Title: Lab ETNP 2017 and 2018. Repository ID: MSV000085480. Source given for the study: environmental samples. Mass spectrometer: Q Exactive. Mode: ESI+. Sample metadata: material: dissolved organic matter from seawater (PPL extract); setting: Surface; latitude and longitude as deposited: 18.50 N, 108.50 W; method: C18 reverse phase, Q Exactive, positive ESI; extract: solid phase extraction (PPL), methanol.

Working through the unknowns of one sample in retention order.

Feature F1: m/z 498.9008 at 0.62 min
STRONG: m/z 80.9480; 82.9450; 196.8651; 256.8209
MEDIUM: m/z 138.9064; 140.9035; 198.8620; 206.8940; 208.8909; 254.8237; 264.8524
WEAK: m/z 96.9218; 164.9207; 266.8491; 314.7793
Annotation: Likely inorganic or metal-containing ion.

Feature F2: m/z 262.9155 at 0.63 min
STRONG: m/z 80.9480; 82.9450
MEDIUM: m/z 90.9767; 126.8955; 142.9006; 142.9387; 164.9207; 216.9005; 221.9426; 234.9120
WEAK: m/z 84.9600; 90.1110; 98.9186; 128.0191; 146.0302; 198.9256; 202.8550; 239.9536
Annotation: Likely inorganic or metal-containing ion.

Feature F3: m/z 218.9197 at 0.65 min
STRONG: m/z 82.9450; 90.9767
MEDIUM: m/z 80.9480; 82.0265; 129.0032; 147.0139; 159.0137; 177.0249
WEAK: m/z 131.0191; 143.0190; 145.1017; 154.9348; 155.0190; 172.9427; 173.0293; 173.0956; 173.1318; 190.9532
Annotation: Likely inorganic or metal-containing ion. A better scan would help confirm this.

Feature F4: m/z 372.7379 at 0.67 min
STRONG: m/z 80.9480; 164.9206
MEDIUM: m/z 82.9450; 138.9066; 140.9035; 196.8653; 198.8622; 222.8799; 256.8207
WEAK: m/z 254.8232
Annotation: Likely inorganic or metal-containing ion.

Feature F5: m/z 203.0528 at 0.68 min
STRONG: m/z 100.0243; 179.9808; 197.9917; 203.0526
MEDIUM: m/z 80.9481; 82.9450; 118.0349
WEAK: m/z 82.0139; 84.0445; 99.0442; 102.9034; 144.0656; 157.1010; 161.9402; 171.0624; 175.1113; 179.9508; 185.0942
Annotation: Tentative composition C6H12NaO6+. A better scan would help confirm this.

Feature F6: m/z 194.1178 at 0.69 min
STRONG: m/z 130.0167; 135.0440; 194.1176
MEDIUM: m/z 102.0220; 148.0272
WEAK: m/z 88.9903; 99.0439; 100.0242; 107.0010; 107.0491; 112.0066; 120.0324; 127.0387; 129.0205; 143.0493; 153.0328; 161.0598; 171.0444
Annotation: Tentative composition C11H16NO2+.

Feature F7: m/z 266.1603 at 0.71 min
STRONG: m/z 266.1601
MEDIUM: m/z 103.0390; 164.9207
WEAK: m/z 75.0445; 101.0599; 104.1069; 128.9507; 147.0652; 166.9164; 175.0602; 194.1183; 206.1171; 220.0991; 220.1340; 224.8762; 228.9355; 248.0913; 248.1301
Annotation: Precursor loses C6H10O5 to 104.1069. Small ions: 147.0652 C6H11O4+, 104.1069 C5H14NO+, 103.0390 C4H7O3+, 101.0599 C5H9O2+, 75.0445 C3H7O2+. No formula scored well. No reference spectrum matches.

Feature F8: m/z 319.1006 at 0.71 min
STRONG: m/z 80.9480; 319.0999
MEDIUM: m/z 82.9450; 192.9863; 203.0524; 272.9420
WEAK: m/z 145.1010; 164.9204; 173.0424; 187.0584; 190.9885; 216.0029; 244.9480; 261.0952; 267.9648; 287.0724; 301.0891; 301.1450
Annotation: Precursor loses C5H8O4 to 187.0584, C6H10O4 to 173.0424. No formula scored well. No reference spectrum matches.

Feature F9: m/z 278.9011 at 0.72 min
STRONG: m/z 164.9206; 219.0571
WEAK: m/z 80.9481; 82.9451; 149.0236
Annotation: Likely inorganic or metal-containing ion.

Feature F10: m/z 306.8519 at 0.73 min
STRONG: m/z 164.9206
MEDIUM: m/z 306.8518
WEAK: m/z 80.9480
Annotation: Likely inorganic or metal-containing ion.

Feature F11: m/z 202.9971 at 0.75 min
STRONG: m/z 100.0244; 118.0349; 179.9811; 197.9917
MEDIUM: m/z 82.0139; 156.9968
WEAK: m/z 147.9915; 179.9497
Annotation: Reads as magnesium adduct ion (MgC4H7N2O4S+).

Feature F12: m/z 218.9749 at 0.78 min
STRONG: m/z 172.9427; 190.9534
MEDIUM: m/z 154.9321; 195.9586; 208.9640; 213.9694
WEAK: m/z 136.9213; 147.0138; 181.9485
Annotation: Likely inorganic or metal-containing ion.

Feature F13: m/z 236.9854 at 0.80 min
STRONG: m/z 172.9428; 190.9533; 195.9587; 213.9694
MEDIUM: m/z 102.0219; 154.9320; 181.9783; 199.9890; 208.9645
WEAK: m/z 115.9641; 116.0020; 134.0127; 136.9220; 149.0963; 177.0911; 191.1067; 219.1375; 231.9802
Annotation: Likely inorganic or metal-containing ion.

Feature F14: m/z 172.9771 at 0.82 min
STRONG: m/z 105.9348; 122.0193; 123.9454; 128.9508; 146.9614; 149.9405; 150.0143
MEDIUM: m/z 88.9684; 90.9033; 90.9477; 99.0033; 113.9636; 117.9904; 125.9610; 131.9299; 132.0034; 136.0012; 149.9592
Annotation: Likely inorganic or metal-containing ion.

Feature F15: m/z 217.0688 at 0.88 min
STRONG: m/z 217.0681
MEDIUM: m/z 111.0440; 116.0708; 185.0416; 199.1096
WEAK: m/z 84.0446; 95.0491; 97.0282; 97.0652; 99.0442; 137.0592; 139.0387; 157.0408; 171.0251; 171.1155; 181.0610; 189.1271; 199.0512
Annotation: Tentative composition C7H14NaO6+. A better scan would help confirm this.
